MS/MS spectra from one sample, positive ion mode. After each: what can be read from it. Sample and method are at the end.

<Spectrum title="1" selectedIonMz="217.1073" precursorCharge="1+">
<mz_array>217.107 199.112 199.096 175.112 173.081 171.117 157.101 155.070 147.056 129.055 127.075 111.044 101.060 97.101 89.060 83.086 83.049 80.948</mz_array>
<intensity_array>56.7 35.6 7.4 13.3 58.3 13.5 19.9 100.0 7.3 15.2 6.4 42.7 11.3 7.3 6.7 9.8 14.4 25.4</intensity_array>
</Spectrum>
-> Likely formula C10H16O5 ([M+H]+, ion C10H17O5+). (p = 0.71). tR 8.4 min.
Peak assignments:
- 83.049 C5H7O+
- 83.086 C6H11+
- 89.060 C4H9O2+
- 97.101 C7H13+
- 101.060 C5H9O2+
- 111.044 C6H7O2+
- 127.075 C7H11O2+ loss of C3H6O3
- 129.055 C6H9O3+ loss of C4H8O2
- 155.070 C8H11O3+ loss of C2H6O2
- 173.081 C8H13O4+ loss of C2H4O
- 199.096 C10H15O4+ loss of H2O
- 217.107 precursor

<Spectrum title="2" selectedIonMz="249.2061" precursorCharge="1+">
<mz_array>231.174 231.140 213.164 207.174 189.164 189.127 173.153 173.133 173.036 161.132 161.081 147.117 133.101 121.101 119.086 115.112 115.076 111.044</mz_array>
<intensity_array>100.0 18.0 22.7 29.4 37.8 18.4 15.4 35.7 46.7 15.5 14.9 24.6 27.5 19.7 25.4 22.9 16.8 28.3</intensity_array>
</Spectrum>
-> Ion formula probably C13H29O4+. This scan alone may not settle the call. tR 8.5 min.

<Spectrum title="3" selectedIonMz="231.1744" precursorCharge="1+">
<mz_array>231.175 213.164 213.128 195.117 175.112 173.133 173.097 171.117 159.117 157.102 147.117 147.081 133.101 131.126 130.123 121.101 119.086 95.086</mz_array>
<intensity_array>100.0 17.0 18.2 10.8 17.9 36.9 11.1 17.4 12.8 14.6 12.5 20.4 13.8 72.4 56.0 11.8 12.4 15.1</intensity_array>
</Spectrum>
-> Ion formula C16H23O+; adduct and structure open. (p = 0.98). tR 8.3 min.
Peak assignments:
- 95.086 C7H11+
- 119.086 C9H11+
- 121.101 C9H13+
- 133.101 C10H13+ loss of C6H10O
- 147.081 C10H11O+ loss of C6H12
- 147.117 C11H15+ loss of C5H8O
- 157.102 C12H13+ loss of C4H10O
- 159.117 C12H15+ loss of C4H8O
- 171.117 C13H15+ loss of C3H8O
- 173.097 C12H13O+ loss of C4H10
- 173.133 C13H17+ loss of C3H6O
- 175.112 C12H15O+ loss of C4H8
- 213.164 C16H21+ loss of H2O
- 231.175 precursor

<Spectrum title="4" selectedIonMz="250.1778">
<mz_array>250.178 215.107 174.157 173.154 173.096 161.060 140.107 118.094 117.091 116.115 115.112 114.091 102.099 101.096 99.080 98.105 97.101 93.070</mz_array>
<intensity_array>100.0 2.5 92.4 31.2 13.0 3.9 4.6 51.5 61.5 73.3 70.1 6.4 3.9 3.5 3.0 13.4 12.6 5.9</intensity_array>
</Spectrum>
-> Ion formula C13H25NNaO2+; adduct and structure open. This ion alone may not settle the call. tR 8.2 min.

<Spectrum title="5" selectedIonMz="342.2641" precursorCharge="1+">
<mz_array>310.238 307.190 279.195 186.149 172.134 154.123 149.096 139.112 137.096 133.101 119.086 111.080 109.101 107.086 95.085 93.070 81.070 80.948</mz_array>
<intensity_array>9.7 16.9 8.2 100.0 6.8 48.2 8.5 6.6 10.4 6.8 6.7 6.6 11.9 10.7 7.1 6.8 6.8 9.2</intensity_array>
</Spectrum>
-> Ion formula probably C19H36NO4+. (p = 0.82). tR 9.0 min.
Peak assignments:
- 81.070 C6H9+
- 93.070 C7H9+
- 95.085 C7H11+
- 107.086 C8H11+
- 109.101 C8H13+
- 111.080 C7H11O+
- 119.086 C9H11+
- 133.101 C10H13+
- 137.096 C9H13O+
- 139.112 C9H15O+
- 149.096 C10H13O+
- 154.123 C9H16NO+
- 172.134 C9H18NO2+
- 186.149 C10H20NO2+
- 279.195 C17H27O3+ loss of C2H9NO
- 310.238 C18H32NO3+ loss of CH4O

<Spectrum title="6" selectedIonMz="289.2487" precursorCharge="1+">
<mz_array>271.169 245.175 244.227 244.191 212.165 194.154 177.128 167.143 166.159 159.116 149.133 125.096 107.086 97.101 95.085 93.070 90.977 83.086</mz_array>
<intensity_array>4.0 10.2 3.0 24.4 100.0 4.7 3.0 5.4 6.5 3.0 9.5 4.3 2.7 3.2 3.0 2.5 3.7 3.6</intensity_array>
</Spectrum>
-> Ion formula probably C15H33N2O3+. (p = 0.76). tR 8.4 min.
Peak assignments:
- 125.096 C8H13O+
- 149.133 C11H17+
- 194.154 C12H20NO+ loss of C3H13NO2
- 212.165 C12H22NO2+ loss of C3H11NO
- 244.191 C13H26NO3+ loss of C2H7N

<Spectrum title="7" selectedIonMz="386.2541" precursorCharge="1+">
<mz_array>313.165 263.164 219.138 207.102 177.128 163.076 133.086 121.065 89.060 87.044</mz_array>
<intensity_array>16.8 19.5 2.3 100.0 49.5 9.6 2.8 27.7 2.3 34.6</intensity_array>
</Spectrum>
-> Likely Cc1cc(CCC(=O)OCCOCCOCCO)cc(C(C)(C)C)c1O (C20H32O6, [M+NH4]+). Class: Benzene and substituted derivatives. (p = 0.80). tR 8.9 min.
Peak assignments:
- 87.044 C4H7O2+
- 121.065 C8H9O+
- 163.076 C10H11O2+
- 177.128 C12H17O+ (*Cc1cc(C)c(O)c(C(C)(C)C)c1)
- 207.102 C12H15O3+
- 313.165 C16H25O6+ (*c1cc(CCC(=O)OCCOCCOCCO)cc(C)c1O)
Ranked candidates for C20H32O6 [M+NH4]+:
- 0.80 Cc1cc(CCC(=O)OCCOCCOCCO)cc(C(C)(C)C)c1O
- 0.20 none of these

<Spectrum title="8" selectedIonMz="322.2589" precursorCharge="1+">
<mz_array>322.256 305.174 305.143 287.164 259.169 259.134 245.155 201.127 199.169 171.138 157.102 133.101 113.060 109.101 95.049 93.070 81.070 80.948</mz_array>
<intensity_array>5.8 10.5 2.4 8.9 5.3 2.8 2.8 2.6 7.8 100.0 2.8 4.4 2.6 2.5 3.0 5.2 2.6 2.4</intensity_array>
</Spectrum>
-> Tentatively 2-[2-(2-ethoxyethoxy)ethoxy]ethyl octanoate, CCCCCCCC(=O)OCCOCCOCCOCC (C16H32O5, [M+NH4]+). Class: Fatty Acyls. (p = 0.58). tR 8.8 min.
Peak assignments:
- 93.070 C7H9+
- 133.101 C10H13+
- 171.138 C10H19O2+
- 322.256 precursor
Ranked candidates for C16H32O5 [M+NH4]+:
- 0.58 2-[2-(2-ethoxyethoxy)ethoxy]ethyl octanoate, CCCCCCCC(=O)OCCOCCOCCOCC
- 0.07 2-[2-(2-ethoxyethoxy)ethoxy]ethyl 2-ethylhexanoate, CCCCC(CC)C(=O)OCCOCCOCCOCC
- 0.04 2-[2-(2-hydroxyethoxy)ethoxy]ethyl decanoate, CCCCCCCCCC(=O)OCCOCCOCCO
- 0.31 none of these

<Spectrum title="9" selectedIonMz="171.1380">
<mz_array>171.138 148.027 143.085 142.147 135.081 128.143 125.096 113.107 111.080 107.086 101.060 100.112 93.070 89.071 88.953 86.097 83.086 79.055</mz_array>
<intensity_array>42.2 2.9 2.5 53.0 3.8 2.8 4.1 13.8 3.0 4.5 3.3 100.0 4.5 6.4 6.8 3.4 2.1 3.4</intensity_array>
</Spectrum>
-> Likely formula C10H18O2 ([M+H]+, ion C10H19O2+). Some main peaks are unassigned, so the spectrum may be mixed. tR 8.9 min.

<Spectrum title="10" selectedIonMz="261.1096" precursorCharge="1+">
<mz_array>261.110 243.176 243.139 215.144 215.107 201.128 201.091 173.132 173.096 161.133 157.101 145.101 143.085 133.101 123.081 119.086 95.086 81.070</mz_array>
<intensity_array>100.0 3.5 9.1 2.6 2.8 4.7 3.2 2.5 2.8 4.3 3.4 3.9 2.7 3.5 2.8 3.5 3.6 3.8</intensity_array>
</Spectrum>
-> Likely formula C13H18O4 ([M+Na]+, ion C13H18NaO4+). This ion alone may not settle the call. (p = 0.75). tR 8.2 min.
Peak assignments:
- 81.070 C6H9+
- 95.086 C7H11+
- 119.086 C9H11+
- 123.081 C8H11O+
- 133.101 C10H13+
- 143.085 C11H11+
- 145.101 C11H13+
- 157.101 C12H13+
- 173.096 C12H13O+ loss of CH5NaO3
- 201.091 C13H13O2+ loss of H5NaO2
- 261.110 precursor

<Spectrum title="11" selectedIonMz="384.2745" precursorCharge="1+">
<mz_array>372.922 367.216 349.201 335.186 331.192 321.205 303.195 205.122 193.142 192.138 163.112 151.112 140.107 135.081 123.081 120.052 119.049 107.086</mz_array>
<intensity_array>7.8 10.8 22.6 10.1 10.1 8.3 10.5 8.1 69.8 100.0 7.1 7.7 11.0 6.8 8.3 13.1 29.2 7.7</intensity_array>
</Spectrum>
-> Ion formula probably C21H38NO5+. This spectrum alone may not be enough to confirm it. (p = 0.59). tR 8.3 min.
Peak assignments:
- 107.086 C8H11+
- 119.049 C8H7O+
- 123.081 C8H11O+
- 135.081 C9H11O+
- 151.112 C10H15O+
- 163.112 C11H15O+
- 192.138 C12H18NO+
- 205.122 C13H17O2+
- 303.195 C19H27O3+ loss of C2H11NO2

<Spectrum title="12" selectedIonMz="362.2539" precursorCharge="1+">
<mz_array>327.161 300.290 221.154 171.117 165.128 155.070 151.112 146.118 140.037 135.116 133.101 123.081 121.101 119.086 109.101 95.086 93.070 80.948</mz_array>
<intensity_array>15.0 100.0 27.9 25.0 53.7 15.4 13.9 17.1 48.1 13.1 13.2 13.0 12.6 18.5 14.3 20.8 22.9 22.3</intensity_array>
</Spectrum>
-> Ion formula probably C18H36NO6+. This ion alone may not settle the call. (p = 0.81). tR 8.7 min.
Peak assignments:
- 93.070 C7H9+
- 95.086 C7H11+
- 109.101 C8H13+
- 119.086 C9H11+
- 121.101 C9H13+
- 123.081 C8H11O+
- 133.101 C10H13+
- 135.116 C10H15+
- 151.112 C10H15O+
- 155.070 C8H11O3+
- 165.128 C11H17O+
- 171.117 C13H15+

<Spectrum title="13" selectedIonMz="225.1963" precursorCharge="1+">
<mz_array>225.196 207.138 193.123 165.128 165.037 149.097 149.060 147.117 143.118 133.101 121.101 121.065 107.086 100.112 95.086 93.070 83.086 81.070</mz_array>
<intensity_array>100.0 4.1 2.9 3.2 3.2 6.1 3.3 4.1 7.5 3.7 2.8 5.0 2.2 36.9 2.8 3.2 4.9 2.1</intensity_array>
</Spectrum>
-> [M+H]+ of C13H24N2O; a weak lead is Dicyclohexylurea, O=C(NC1CCCCC1)NC1CCCCC1 or something close to it. (p = 0.63). tR 8.6 min.
Peak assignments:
- 81.070 C6H9+
- 83.086 C6H11+
- 93.070 C7H9+
- 95.086 C7H11+
- 100.112 C6H14N+
- 107.086 C8H11+
- 121.065 C8H9O+
- 121.101 C9H13+
- 133.101 C10H13+ loss of C3H12N2O
- 143.118 C7H15N2O+ loss of C6H10
- 147.117 C11H15+ loss of C2H10N2O
- 165.128 C11H17O+ loss of C2H8N2
- 225.196 precursor
Ranked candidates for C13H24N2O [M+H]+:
- 0.13 Dicyclohexylurea, O=C(NC1CCCCC1)NC1CCCCC1
- 0.87 none of these

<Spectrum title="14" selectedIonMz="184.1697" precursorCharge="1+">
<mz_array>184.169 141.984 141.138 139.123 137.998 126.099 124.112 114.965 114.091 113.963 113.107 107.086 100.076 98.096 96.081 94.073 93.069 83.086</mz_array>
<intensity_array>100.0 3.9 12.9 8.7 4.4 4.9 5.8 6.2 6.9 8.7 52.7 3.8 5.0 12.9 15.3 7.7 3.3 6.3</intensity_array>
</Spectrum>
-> Ion formula C11H22NO+; adduct and structure open. tR 8.4 min.

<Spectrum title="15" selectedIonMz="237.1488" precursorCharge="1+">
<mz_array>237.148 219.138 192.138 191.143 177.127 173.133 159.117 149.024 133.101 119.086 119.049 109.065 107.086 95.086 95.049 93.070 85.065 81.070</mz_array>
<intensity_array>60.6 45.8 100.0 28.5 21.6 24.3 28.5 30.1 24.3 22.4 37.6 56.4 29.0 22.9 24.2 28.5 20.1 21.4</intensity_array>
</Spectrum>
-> Likely formula C14H20O3 ([M+H]+, ion C14H21O3+). (p = 0.72). tR 8.4 min.
Peak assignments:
- 81.070 C6H9+
- 85.065 C5H9O+
- 93.070 C7H9+
- 95.049 C6H7O+
- 95.086 C7H11+
- 107.086 C8H11+
- 109.065 C7H9O+
- 119.049 C8H7O+
- 119.086 C9H11+
- 133.101 C10H13+
- 159.117 C12H15+ loss of C2H6O3
- 173.133 C13H17+ loss of CH2O2 + H2O
- 177.127 C12H17O+ loss of C2H4O2
- 191.143 C13H19O+ loss of CH2O2
- 219.138 C14H19O2+ loss of H2O
- 237.148 precursor

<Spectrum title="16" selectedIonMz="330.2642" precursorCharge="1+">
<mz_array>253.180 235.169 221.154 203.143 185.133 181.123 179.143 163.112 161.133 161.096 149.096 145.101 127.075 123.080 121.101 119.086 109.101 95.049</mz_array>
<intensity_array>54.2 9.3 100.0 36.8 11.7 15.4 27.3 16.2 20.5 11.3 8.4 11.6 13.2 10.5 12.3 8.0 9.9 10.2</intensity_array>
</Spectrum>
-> Ion formula probably C18H36NO4+. (p = 0.75). tR 8.9 min.
Peak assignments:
- 95.049 C6H7O+
- 109.101 C8H13+
- 119.086 C9H11+
- 121.101 C9H13+
- 123.080 C8H11O+
- 127.075 C7H11O2+
- 145.101 C11H13+
- 149.096 C10H13O+
- 161.096 C11H13O+
- 161.133 C12H17+
- 163.112 C11H15O+
- 179.143 C12H19O+
- 181.123 C11H17O2+
- 235.169 C15H23O2+ loss of C3H13NO2
- 253.180 C15H25O3+ loss of C3H11NO

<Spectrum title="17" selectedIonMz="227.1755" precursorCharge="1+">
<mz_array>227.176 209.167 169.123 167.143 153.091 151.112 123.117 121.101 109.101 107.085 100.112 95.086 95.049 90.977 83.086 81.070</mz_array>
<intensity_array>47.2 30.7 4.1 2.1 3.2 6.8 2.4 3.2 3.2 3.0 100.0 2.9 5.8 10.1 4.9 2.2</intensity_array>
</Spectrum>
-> Tentatively 1,8-diazacyclotetradecane-2,7-dione, O=C1CCCCC(=O)NCCCCCCN1 (C12H22N2O2, [M+H]+). (p = 0.62). tR 8.6 min.
Peak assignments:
- 83.086 C6H11+
- 95.049 C6H7O+
- 100.112 C6H14N+
- 151.112 C10H15O+ loss of C2H8N2O
- 169.123 C10H17O2+ loss of C2H6N2
- 227.176 precursor
Ranked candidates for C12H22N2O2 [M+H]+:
- 0.62 1,8-diazacyclotetradecane-2,7-dione, O=C1CCCCC(=O)NCCCCCCN1
- 0.38 none of these

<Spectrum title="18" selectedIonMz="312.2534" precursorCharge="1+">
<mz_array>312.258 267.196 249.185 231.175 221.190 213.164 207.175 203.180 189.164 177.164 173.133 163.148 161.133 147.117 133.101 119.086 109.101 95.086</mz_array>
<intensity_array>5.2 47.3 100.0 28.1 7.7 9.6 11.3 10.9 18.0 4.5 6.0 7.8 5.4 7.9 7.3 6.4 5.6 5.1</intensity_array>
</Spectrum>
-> Likely formula C18H30O3 ([M+NH4]+, ion C18H34NO3+). (p = 0.88). tR 8.3 min.
Peak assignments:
- 95.086 C7H11+
- 109.101 C8H13+
- 119.086 C9H11+
- 133.101 C10H13+
- 147.117 C11H15+
- 161.133 C12H17+
- 163.148 C12H19+
- 177.164 C13H21+
- 203.180 C15H23+
- 207.175 C14H23O+
- 213.164 C16H21+ loss of C2H13NO3
- 221.190 C15H25O+ loss of C3H9NO2
- 231.175 C16H23O+ loss of C2H11NO2
- 249.185 C16H25O2+ loss of C2H9NO
- 267.196 C16H27O3+ loss of C2H7N

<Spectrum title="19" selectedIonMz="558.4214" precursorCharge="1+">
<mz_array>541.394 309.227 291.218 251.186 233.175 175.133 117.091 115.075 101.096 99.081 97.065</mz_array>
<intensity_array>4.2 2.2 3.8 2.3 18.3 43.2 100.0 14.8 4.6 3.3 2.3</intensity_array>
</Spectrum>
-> Tentatively PPG (9), CC(O)COC(C)COC(C)COC(C)COC(C)COC(C)COC(C)COC(C)COC(C)CO (C27H56O10, [M+NH4]+). Class: Organooxygen compounds. (p = 0.67). tR 8.6 min.
Peak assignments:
- 101.096 C6H13O+
- 115.075 C6H11O2+
- 117.091 C6H13O2+
- 175.133 C9H19O3+
- 233.175 C12H25O4+
- 541.394 C27H57O10+ loss of NH3
Ranked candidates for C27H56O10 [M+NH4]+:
- 0.67 PPG (9), CC(O)COC(C)COC(C)COC(C)COC(C)COC(C)COC(C)COC(C)COC(C)CO
- 0.33 none of these

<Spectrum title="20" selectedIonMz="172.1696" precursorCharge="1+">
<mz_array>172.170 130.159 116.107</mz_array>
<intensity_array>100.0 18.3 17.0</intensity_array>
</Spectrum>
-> Likely formula C10H21NO ([M+H]+, ion C10H22NO+). Class: Carboxylic acids and derivatives. (p = 0.99). tR 8.5 min.
Peak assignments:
- 116.107 C6H14NO+ loss of C4H8
- 130.159 C8H20N+ loss of C2H2O
- 172.170 precursor
Ranked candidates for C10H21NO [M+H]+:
- 0.39 N,N-Dibutylacetamide, CCCCN(CCCC)C(C)=O
- 0.61 none of these

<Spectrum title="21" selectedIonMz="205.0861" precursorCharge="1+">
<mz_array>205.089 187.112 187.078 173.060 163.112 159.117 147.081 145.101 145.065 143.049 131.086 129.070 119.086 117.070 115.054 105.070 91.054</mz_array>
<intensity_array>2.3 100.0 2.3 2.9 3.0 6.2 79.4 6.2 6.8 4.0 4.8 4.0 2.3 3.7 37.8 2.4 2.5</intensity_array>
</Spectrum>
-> Ion formula C12H13O3+; adduct and structure open. (p = 1.00). tR 8.8 min.
Peak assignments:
- 115.054 C9H7+ loss of C3H6O3
- 131.086 C10H11+ loss of C2H2O3
- 143.049 C10H7O+ loss of C2H6O2
- 145.065 C10H9O+ loss of C2H4O2
- 147.081 C10H11O+ loss of C2H2O2

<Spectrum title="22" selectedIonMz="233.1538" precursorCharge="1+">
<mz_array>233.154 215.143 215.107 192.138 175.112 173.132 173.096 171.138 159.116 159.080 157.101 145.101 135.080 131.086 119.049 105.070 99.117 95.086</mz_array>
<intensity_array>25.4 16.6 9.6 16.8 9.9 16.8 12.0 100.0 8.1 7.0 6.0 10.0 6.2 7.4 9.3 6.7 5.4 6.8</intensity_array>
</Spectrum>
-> Ion formula C15H21O2+; adduct and structure open. tR 8.7 min.

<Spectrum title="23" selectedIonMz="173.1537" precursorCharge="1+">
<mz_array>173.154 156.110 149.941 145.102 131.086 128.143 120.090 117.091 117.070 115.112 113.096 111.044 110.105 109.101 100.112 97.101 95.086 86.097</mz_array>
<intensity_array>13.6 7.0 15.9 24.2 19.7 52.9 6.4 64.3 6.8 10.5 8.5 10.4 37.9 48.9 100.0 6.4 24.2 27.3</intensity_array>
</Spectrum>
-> Losses from the precursor: C4H8 to 117.091. Low-mass fragments fit 128.143 C8H18N+, 117.091 C6H13O2+, 115.112 C7H15O+, 113.096 C7H13O+, 100.112 C6H14N+, 97.101 C7H13+. No confident formula. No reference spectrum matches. tR 8.2 min.

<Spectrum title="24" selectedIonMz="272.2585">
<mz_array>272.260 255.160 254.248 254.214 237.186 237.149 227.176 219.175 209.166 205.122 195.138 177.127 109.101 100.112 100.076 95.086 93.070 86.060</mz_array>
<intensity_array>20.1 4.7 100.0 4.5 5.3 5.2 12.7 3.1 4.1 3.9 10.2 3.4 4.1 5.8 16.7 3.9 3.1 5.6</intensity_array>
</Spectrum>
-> Likely formula C16H33NO2 ([M+H]+, ion C16H34NO2+). (p = 0.88). tR 8.8 min.
Peak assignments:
- 86.060 C4H8NO+
- 100.076 C5H10NO+
- 100.112 C6H14N+
- 109.101 C8H13+
- 254.248 C16H32NO+ loss of H2O
- 272.260 precursor

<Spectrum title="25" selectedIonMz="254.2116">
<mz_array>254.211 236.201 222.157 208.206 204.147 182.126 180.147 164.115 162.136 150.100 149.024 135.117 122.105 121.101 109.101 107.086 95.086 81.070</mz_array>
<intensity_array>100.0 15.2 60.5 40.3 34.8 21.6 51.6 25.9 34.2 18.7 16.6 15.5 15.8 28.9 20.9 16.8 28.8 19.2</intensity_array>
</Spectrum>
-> Ion formula probably C15H28NO2+. tR 8.9 min.

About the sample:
Source given for the study: environmental samples
Instrument: Q Exactive
Material: reef water dissolved organic matter
Setting: coral reef
Project: Moorea2021 Diel PearlJam Recharge
